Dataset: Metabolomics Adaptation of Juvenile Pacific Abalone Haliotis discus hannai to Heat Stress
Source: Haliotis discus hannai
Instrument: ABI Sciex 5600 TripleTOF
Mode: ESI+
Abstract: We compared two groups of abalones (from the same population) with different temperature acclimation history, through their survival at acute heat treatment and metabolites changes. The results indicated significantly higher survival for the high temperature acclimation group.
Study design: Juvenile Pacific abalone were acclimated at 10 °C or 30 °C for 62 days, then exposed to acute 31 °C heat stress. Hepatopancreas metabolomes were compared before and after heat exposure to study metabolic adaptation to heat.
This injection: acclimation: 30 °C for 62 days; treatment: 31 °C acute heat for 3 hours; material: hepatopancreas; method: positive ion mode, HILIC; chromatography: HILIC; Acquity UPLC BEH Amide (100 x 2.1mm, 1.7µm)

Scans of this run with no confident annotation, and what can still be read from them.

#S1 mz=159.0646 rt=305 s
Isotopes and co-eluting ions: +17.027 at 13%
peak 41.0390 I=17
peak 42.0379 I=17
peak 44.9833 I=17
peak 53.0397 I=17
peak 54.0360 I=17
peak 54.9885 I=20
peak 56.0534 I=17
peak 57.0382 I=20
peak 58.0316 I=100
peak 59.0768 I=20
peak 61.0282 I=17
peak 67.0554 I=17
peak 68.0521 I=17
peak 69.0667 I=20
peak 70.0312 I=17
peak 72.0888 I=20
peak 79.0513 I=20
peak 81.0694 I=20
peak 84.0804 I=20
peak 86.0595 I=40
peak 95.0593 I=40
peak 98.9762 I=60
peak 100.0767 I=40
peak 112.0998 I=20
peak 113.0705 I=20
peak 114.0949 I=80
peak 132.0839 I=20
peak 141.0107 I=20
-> Small ions: 86.0595 C4H8NO+, 67.0554 C5H7+, 61.0282 C2H5O2+, 53.0397 C4H5+, 41.0390 C3H5+.

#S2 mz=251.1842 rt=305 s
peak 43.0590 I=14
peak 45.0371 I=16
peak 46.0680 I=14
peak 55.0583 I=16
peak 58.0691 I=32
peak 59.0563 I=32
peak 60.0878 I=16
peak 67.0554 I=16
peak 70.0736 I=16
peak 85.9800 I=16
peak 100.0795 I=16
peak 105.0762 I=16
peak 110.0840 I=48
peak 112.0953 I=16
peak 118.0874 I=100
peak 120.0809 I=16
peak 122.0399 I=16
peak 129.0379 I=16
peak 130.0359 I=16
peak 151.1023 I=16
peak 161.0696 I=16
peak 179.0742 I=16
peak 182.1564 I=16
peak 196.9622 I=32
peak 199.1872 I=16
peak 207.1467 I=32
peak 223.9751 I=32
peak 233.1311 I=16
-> Small ions: 67.0554 C5H7+.

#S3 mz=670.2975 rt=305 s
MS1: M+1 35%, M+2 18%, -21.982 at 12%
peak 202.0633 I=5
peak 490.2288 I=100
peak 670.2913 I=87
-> Candidate ion formulas, none certain: C31H48N3O11S+ (70% of fragment height).

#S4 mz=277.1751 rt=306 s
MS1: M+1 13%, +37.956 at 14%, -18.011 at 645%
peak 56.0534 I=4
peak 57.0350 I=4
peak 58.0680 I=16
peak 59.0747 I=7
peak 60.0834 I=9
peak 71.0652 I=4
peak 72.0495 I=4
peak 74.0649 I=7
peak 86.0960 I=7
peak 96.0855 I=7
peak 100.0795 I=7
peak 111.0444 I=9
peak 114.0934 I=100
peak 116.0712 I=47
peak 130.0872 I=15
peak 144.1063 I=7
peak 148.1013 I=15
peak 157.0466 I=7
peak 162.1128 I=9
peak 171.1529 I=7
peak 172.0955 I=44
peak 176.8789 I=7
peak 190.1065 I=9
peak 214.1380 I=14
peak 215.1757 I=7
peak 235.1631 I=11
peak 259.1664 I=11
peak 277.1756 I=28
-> Tentatively Celgosivir, CCCC(=O)OC1CN2CCC(O)C2C(O)C1O (C12H21NO5, [M+NH4]+). A better scan would help confirm this.
Annotated peaks: m/z 277.1756 precursor; m/z 259.1664 C12H23N2O4+ (loss of H2O); m/z 215.1757 C11H23N2O2+ (loss of CH2O3); m/z 162.1128 C7H16NO3+; m/z 130.0872 C6H12NO2+; m/z 116.0712 C5H10NO2+; m/z 114.0934 C6H12NO+; m/z 111.0444 C6H7O2+; m/z 86.0960 C5H12N+; m/z 57.0350 C3H5O+
Chance of each structure for C12H21NO5 [M+NH4]+: Celgosivir, CCCC(=O)OC1CN2CCC(O)C2C(O)C1O: 0.54; none of these: 0.46

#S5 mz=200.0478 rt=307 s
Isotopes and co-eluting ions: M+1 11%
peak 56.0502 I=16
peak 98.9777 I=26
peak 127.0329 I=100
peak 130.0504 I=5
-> Likely formula C7H9N3O2S ([M+H]+, ion C7H10N3O2S+).
Annotated peaks: m/z 127.0329 C5H7N2S+ (loss of C2H3NO2); m/z 56.0502 C3H6N+
Chance of each structure for C7H9N3O2S [M+H]+: Nc1nc2c(s1)CNC(C(=O)O)C2: 0.48; none of these: 0.52

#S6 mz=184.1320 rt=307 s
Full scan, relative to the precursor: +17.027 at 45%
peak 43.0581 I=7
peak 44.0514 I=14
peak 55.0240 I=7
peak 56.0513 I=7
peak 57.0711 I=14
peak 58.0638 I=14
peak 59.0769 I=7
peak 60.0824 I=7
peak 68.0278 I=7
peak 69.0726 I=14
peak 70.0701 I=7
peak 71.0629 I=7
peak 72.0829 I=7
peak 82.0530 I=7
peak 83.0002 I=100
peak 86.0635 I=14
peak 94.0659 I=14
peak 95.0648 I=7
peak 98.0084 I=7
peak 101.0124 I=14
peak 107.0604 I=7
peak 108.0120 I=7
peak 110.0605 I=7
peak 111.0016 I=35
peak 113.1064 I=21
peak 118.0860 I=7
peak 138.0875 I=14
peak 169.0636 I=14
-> Tentative composition C10H18NO2+.

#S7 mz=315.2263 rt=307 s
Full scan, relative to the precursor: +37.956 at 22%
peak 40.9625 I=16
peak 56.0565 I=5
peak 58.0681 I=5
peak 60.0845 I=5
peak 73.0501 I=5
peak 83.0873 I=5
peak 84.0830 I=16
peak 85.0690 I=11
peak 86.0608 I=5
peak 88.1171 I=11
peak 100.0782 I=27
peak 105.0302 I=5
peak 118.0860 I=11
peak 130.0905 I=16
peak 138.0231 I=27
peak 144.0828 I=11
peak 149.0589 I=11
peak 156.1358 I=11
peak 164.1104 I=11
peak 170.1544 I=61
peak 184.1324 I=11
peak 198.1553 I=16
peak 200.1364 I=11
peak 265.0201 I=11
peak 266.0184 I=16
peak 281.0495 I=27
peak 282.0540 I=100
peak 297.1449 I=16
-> Small ions: 118.0860 C5H12NO2+, 86.0608 C4H8NO+, 84.0830 C5H10N+, 83.0873 C6H11+.

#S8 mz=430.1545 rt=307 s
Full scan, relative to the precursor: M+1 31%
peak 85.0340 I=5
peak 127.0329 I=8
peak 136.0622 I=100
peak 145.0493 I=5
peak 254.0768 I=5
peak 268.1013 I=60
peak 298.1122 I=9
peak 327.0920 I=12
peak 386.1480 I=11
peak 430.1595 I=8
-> Tentatively Nc1ncnc2c1ncn2C1OC(CO)C(OC2OC(CO)C(O)C(O)C2O)C1O or a related isomer (C16H23N5O9, [M+H]+). Class: Purine nucleosides. A better scan would help confirm this.
Chance of each structure for C16H23N5O9 [M+H]+: Nc1ncnc2c1ncn2C1OC(CO)C(OC2OC(CO)C(O)C(O)C2O)C1O: 0.22; Nc1ncnc2c1ncn2C1OC(COC2OC(CO)C(O)C(O)C2O)C(O)C1O (in silico): 0.06; none of these: 0.72
